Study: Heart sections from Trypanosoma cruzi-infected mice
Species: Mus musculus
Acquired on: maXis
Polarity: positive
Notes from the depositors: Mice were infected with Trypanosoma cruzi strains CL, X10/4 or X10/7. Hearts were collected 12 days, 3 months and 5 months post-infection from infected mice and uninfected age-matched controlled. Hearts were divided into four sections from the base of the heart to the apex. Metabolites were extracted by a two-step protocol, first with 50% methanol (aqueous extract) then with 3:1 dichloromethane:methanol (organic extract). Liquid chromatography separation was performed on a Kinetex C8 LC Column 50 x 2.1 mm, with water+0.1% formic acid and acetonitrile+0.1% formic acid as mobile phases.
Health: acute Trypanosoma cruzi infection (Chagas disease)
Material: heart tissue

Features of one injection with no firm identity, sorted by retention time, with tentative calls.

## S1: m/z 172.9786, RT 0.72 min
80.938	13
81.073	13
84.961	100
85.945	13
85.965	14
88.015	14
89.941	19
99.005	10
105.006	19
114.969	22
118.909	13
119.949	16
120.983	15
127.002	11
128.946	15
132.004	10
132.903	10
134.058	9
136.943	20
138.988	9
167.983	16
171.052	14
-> Likely inorganic or metal-containing ion. This scan alone may not settle the call. Estimated probability 0.75.

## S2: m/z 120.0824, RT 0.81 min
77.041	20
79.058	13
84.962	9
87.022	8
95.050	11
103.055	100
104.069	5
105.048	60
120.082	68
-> Neutral losses: NH3 to 103.055. By mass alone: 103.055 C8H7+.

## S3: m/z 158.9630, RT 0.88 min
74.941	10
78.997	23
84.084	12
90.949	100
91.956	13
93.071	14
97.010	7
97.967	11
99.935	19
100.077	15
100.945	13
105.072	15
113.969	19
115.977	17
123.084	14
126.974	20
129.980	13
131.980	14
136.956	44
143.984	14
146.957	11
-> Likely inorganic or metal-containing ion. This scan alone may not settle the call. Estimated probability 0.78.

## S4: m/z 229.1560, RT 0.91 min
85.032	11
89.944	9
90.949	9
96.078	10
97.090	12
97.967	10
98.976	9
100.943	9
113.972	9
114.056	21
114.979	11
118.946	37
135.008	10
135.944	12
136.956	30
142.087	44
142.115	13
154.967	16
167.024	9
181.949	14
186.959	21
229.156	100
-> Ion formula C11H21N2O3+; adduct and structure open. This scan alone may not settle the call.

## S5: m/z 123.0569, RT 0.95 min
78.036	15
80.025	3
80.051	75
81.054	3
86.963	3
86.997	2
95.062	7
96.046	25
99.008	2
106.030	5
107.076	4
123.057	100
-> Neutral losses: HCN to 96.046, HNCO to 80.051, CH3NO to 78.036. By mass alone: 96.046 C5H6NO+, 95.062 C5H7N2+, 80.051 C5H6N+.

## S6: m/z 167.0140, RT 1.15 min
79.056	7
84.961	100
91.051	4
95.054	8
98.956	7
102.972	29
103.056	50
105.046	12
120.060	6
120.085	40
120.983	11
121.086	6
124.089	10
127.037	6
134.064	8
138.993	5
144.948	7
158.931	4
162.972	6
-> Likely calcium adduct ion: CaC5H7N2O2+. This scan alone may not settle the call. Estimated probability 0.84.

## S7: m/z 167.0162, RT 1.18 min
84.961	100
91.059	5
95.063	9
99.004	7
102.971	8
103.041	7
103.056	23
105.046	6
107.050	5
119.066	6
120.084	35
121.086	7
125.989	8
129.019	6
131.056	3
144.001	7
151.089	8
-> Likely iron adduct ion: FeC7H11O+. This scan alone may not settle the call. Estimated probability 0.78.

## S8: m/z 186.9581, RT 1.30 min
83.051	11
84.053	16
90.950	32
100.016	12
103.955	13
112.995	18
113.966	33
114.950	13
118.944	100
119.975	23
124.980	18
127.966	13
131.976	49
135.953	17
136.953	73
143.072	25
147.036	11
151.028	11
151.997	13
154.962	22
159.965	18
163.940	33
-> Likely inorganic or metal-containing ion. This scan alone may not settle the call. Estimated probability 0.72.

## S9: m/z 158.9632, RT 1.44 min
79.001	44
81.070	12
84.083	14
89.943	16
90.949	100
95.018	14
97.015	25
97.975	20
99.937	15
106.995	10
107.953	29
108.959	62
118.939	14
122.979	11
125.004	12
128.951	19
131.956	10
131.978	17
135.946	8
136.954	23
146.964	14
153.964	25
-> Likely inorganic or metal-containing ion. This scan alone may not settle the call. Estimated probability 0.78.

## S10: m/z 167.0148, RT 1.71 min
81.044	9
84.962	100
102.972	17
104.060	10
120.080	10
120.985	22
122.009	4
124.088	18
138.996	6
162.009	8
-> Likely inorganic or metal-containing ion. Estimated probability 0.80.

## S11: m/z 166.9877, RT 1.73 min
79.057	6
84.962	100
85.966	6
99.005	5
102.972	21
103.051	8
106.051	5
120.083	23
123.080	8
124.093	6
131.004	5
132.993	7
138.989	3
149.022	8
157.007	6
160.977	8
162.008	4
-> Likely inorganic or metal-containing ion. Estimated probability 0.80.

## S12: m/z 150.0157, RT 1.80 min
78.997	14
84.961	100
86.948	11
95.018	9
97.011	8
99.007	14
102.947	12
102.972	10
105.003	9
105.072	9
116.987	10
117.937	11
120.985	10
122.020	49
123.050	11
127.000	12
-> Likely inorganic or metal-containing ion. This scan alone may not settle the call. Estimated probability 0.74.

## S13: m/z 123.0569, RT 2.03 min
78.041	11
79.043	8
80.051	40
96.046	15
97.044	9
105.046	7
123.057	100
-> Neutral losses: H2O to 105.046, HCN to 96.046, HNCO to 80.051.

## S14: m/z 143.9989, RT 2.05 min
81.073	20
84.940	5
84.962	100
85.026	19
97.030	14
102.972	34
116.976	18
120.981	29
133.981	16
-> Likely inorganic or metal-containing ion. Estimated probability 0.80.

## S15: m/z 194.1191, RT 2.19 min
84.083	89	C5H10N+
85.087	7
86.097	7	C5H12N+
95.053	9
101.051	7
105.045	7
107.051	89	C7H7O+
108.051	9
114.055	7	C5H8NO2+
114.098	10
117.033	7	C8H5O+
120.086	7
124.076	9	C7H10NO+
125.013	6
135.046	100	C8H7O2+
135.082	6	C9H11O+
136.048	11
152.060	6
152.950	7
155.120	9
175.119	9
194.117	31	precursor
-> Ion C11H16NO2+, likely [M+H]+ of C11H15NO2; structure open. Estimated probability 0.78.
